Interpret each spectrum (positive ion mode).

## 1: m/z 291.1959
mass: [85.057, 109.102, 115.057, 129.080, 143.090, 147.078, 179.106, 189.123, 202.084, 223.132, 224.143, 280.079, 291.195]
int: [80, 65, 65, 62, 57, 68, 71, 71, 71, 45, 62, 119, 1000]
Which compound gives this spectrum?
Best ion formula, uncertain: C18H27O3+. May be an in-source fragment. Elutes at 8.3 min.

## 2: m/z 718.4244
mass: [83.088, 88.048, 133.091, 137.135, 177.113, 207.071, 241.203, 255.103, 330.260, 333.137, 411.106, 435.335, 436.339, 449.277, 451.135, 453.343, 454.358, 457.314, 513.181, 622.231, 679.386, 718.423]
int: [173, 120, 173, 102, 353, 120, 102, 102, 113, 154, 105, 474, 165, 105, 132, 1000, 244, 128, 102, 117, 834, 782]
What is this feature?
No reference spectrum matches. Candidate ion formulas, none certain: C36H65NO11P+ 0.09. Elutes at 4.4 min.

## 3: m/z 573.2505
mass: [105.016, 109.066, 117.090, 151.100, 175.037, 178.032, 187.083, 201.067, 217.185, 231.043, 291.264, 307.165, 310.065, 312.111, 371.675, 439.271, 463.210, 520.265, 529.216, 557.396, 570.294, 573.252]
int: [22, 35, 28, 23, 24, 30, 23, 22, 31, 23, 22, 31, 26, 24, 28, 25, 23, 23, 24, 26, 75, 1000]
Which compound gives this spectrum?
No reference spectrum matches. No confident formula. By mass alone: 109.066 C7H9O+, 105.016 C3H5O4+. Elutes at 4.5 min.

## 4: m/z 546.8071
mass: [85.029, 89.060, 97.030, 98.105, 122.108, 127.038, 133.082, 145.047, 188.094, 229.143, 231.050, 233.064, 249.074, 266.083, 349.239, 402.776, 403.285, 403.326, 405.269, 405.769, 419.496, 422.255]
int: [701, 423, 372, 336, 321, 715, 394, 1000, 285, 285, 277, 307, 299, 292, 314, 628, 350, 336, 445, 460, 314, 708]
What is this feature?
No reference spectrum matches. No confident formula. By mass alone: 89.060 C4H9O2+, 85.029 C4H5O2+. Often a marker: 89.060 (polyethylene glycol unit); isomers are possible. Elutes at 4.7 min.

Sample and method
Species: Citrus sinensis
Instrument: maXis 4G
Run details: extract: ethanol (100%); material: leaf
Title: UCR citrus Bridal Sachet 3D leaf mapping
